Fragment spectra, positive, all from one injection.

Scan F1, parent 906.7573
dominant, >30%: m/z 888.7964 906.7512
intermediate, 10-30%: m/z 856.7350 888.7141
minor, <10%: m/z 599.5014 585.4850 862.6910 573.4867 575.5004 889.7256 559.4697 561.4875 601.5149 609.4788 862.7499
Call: Best ion formula, uncertain: C58H100NO6+. This scan alone may not settle the call. Eluted at 10.0 min.

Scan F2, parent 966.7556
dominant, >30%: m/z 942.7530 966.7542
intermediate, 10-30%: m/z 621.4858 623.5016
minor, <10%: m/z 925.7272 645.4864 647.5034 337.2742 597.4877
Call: The ion is C63H100NO6+. Eluted at 9.8 min.

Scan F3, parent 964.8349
dominant, >30%: m/z 623.5045 [C41H67O4+] 964.8296 [C62H110NO6+ (precursor)]
intermediate, 10-30%: m/z 944.7693 647.5025 337.2743 [C21H37O3+]
minor, <10%: m/z 927.7388 599.5001 [C39H67O4+] 88.1127 269.2272 [C20H29+] 203.1794 [C15H23+] 361.2737 287.2386
Call: Likely formula C62H106O6 ([M+NH4]+, ion C62H110NO6+). Class: Glycerolipids. Estimated probability 0.82. Eluted at 10.0 min.

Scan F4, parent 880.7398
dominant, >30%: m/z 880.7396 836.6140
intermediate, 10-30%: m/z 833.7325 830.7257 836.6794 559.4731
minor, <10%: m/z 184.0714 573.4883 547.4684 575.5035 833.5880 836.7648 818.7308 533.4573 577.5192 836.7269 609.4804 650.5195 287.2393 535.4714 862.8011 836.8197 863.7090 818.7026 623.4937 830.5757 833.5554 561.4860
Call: Best ion formula, uncertain: C56H98NO6+. Eluted at 9.9 min.

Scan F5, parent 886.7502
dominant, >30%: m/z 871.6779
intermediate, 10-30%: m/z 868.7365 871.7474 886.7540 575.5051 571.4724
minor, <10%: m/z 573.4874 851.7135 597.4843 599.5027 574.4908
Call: The ion is C55H100NO7+. This scan alone may not settle the call. Some main peaks are unassigned, so the spectrum may be mixed. Eluted at 9.8 min.

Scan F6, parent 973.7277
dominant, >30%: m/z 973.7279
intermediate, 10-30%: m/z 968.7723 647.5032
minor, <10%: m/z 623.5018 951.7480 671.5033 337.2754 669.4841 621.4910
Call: Best ion formula, uncertain: C63H98NaO6+. This scan alone may not settle the call. Eluted at 9.9 min.

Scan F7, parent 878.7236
dominant, >30%: m/z 864.7073 [C55H94NO6+] 878.7227 [C56H96NO6+ (precursor)]
intermediate, 10-30%: m/z 847.6774 [C55H91O6+] 790.6906 599.5034 [C39H67O4+] 573.4880 [C37H65O4+]
minor, <10%: m/z 591.4968 [C37H67O5+] 597.4901 [C39H65O4+] 623.5134 601.5218 [C39H69O4+] 577.5199 [C37H69O4+] 557.4589 [C36H61O4+] 575.5070 605.5114 [C38H69O5+] 543.4473 493.4238 861.7028 337.2759 551.5033 491.4028 184.0723
Call: Best ion formula, uncertain: C56H96NO6+. Class: Glycerolipids. Estimated probability 0.80. Eluted at 9.7 min.

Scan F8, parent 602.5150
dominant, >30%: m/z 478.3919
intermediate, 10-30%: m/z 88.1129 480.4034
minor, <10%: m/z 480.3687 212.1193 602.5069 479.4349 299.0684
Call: Candidate ion formulas, none certain: C38H68NO4+ 0.62. If C38H68NO4+: peaks explained: 480.4034 C29H54NO4+, 478.3919 C29H52NO4+. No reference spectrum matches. Eluted at 9.6 min.

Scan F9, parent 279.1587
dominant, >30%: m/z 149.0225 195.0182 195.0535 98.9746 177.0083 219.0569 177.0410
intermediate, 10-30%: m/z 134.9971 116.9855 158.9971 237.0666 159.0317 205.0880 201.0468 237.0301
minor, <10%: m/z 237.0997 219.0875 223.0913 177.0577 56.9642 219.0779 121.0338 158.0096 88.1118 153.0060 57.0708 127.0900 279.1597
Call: Likely formula C16H22O4 ([M+H]+, ion C16H23O4+). Some main peaks are unassigned, so the spectrum may be mixed. Eluted at 9.8 min.

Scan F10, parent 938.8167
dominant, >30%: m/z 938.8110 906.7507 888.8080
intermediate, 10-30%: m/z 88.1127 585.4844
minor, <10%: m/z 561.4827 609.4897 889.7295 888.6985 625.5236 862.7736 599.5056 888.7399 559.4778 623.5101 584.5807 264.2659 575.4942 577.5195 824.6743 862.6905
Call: Best ion formula, uncertain: C60H108NO6+. Eluted at 10.0 min.

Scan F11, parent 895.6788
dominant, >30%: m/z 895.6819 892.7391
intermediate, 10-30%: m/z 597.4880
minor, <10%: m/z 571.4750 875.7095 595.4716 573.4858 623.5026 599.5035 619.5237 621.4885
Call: Best ion formula, uncertain: C57H92NaO6+. Another ion of the same compound would help confirm this. Eluted at 9.8 min.

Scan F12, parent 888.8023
dominant, >30%: m/z 888.7993 [C56H106NO6+ (precursor)]
intermediate, 10-30%: m/z 88.1128 856.7398 862.7024
minor, <10%: m/z 862.7653 573.4905 [C37H65O4+] 575.5023 [C37H67O4+] 547.4753 [C35H63O4+] 559.4693 [C36H63O4+] 599.5046 844.7402 [C53H98NO6+] 839.7128 601.5191 [C39H69O4+] 862.6221 577.5200 [C37H69O4+] 551.4966 561.4869 [C36H65O4+] 597.4927 862.8123 856.7761 [C55H102NO5+] 787.6090 585.4910 557.4578 871.7378 862.9232 845.7407 844.8109 [C55H106NO4+] 88.0767
Call: Best ion formula, uncertain: C56H106NO6+. Estimated probability 0.56. Eluted at 10.0 min.

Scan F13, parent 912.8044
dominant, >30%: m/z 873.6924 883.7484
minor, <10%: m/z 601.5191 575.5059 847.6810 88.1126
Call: Best ion formula, uncertain: C58H106NO6+. Some main peaks are unassigned, so the spectrum may be mixed. Eluted at 9.9 min.

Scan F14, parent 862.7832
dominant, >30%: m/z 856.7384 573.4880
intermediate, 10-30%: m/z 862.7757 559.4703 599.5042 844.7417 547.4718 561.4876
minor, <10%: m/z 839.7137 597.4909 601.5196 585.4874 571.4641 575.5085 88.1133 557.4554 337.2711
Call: Best ion formula, uncertain: C54H104NO6+. This scan alone may not settle the call. Some main peaks are unassigned, so the spectrum may be mixed. Eluted at 9.9 min.

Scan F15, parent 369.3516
dominant, >30%: m/z 369.3541 [C27H45+ (precursor)]
intermediate, 10-30%: m/z 161.1336 [C12H17+] 147.1179 [C11H15+] 133.1103 352.2499
minor, <10%: m/z 203.1781 [C15H23+] 121.1010 [C9H13+] 189.1605 257.2285 [C19H29+] 135.1199 175.1506 93.0726 71.0882 145.0951 243.2117 [C18H27+] 59.0719
Call: Best ion formula, uncertain: C27H45+. Possibly formed in the source. Estimated probability 0.89. Eluted at 9.8 min.

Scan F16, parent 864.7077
dominant, >30%: m/z 864.7074 [C55H94NO6+ (precursor)] 790.6921
intermediate, 10-30%: m/z 493.4246 [C31H57O4+] 601.5202 [C39H69O4+] 491.4091 [C31H55O4+]
minor, <10%: m/z 519.4424 [C33H59O4+] 847.6790 [C55H91O6+] 573.4933 575.5034 [C37H67O4+] 790.6223 591.4986 [C37H67O5+] 547.4756 599.5015 [C39H67O4+] 545.4557 [C35H61O4+] 517.4227 [C33H57O4+] 790.5631 184.0724 597.4989 577.5170 543.4423 847.7377 551.5031 565.4924
Call: Best ion formula, uncertain: C55H94NO6+. Class: Glycerolipids. Estimated probability 0.89. Eluted at 9.7 min.

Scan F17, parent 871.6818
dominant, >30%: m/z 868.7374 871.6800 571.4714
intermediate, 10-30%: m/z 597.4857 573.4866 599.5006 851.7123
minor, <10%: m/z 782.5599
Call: Best ion formula, uncertain: C57H91O6+. Eluted at 9.8 min.

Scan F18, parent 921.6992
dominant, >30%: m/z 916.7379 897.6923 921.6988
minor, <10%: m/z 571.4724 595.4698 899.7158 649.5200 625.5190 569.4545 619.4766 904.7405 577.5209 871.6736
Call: Best ion formula, uncertain: C59H94NaO6+. Another ion of the same compound would help confirm this. Eluted at 9.8 min.

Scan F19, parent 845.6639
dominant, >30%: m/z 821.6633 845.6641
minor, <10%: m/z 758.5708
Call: Best ion formula, uncertain: C53H90NaO6+. Another ion of the same compound would help confirm this. Eluted at 9.7 min.

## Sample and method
Source: Mus musculus
Study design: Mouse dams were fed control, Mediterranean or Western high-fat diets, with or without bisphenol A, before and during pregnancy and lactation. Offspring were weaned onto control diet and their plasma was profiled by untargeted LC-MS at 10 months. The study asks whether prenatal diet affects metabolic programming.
Sample metadata: time: 10 months; treatment: maternal control diet plus BPA; material: plasma
Study: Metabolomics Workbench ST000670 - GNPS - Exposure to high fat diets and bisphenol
